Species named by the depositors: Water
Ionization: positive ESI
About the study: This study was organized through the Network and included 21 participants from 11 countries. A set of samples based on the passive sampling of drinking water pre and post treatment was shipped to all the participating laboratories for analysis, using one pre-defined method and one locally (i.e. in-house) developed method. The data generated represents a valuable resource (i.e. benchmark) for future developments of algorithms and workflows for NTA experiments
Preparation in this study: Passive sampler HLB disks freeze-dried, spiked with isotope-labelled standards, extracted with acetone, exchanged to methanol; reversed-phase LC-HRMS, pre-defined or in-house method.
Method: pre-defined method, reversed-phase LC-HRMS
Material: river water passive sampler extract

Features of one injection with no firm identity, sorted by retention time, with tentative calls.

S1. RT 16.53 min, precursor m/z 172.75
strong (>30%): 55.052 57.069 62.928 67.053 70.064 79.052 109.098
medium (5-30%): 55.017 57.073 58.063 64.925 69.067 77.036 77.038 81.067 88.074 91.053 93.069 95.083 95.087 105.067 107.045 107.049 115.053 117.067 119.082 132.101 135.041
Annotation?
No confident match or formula.

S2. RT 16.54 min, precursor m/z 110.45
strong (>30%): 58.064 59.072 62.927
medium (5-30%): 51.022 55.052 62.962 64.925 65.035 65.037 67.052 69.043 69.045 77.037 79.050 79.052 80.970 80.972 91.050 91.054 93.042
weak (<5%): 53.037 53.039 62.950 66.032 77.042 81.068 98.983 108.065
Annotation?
No confident match or formula.

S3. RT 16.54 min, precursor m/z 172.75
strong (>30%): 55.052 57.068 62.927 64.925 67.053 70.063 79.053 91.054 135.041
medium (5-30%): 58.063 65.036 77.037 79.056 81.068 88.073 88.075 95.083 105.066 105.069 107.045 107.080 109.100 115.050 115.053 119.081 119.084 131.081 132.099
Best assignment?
No annotation.

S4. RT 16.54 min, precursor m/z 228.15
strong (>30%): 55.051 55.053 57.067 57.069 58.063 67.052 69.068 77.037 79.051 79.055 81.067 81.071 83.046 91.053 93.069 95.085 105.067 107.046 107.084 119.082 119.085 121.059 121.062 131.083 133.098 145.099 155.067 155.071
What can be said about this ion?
Small ions: 119.085 C9H11+, 95.085 C7H11+, 79.055 C6H7+.

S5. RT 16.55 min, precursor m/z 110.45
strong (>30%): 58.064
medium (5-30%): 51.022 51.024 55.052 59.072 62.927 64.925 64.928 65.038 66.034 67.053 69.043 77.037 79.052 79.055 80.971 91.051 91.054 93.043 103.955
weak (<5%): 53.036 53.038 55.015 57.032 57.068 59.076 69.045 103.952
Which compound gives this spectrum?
Unknown.

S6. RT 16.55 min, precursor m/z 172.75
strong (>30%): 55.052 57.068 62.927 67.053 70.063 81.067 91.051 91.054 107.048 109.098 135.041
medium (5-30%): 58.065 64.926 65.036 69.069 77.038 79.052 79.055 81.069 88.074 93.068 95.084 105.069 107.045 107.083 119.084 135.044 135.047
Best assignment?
Not annotated.

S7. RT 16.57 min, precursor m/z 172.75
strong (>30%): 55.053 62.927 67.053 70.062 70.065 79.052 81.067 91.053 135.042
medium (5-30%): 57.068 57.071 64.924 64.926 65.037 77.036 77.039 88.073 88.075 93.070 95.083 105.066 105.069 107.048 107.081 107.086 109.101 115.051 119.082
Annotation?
No confident match or formula.

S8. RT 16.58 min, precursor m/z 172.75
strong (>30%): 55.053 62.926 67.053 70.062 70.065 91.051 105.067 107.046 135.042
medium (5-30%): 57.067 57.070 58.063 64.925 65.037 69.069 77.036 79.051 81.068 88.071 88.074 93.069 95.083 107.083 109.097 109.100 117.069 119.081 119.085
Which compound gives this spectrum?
Unassigned.

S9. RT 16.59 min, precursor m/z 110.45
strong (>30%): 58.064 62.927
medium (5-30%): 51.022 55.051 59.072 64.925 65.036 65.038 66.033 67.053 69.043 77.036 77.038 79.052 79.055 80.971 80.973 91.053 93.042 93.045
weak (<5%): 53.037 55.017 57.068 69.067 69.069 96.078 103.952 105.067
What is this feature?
Unassigned.

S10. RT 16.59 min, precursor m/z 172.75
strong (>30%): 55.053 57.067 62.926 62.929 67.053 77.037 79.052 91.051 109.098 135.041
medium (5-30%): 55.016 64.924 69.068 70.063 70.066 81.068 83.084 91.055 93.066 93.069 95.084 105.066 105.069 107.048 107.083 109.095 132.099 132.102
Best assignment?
No annotation.

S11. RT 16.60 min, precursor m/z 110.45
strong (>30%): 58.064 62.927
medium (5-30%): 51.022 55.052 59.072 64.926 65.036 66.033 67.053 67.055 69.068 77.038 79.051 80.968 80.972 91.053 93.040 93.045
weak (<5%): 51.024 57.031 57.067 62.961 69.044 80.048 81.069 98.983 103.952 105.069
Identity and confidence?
Not annotated.

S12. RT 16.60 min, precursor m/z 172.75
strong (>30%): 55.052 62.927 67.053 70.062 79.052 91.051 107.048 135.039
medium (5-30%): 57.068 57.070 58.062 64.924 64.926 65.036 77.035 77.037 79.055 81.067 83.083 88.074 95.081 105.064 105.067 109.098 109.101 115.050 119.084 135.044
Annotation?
Unknown.

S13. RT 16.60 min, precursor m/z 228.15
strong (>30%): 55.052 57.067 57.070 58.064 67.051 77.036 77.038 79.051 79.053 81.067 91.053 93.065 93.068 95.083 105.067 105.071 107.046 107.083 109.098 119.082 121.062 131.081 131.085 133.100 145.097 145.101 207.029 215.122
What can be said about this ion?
Small ions: 77.038 C6H5+, 57.070 C4H9+.

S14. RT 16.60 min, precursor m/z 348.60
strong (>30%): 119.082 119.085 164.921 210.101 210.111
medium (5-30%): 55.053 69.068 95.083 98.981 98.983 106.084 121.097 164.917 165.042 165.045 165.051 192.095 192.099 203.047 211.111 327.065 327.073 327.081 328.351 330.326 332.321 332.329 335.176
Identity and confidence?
Small ions: 121.097 C4H13N2O2+, 119.085 C9H11+.

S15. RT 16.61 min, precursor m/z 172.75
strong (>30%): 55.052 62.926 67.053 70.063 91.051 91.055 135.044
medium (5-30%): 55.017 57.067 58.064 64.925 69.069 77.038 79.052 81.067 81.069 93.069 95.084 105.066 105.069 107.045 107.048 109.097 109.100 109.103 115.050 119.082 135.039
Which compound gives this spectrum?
Unknown.

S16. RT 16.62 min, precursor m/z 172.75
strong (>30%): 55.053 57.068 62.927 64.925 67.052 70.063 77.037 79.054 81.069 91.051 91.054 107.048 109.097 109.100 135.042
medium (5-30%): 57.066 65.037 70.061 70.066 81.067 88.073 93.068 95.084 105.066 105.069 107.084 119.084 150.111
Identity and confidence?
No annotation.

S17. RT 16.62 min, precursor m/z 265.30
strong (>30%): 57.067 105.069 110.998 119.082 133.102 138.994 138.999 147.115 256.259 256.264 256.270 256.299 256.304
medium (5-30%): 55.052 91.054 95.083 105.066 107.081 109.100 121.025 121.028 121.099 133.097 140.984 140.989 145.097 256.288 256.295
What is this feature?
No annotation.

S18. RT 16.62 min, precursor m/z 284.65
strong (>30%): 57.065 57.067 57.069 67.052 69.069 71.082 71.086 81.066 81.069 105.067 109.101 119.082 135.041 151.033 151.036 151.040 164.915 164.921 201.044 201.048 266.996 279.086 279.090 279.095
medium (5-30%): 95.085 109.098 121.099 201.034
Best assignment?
Small ions: 81.069 C6H9+, 71.086 C5H11+.

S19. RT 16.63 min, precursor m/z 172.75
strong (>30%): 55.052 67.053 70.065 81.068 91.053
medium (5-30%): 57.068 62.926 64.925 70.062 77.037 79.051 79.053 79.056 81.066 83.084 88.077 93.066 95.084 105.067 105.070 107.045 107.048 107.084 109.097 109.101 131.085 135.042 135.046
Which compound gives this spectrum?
No annotation.
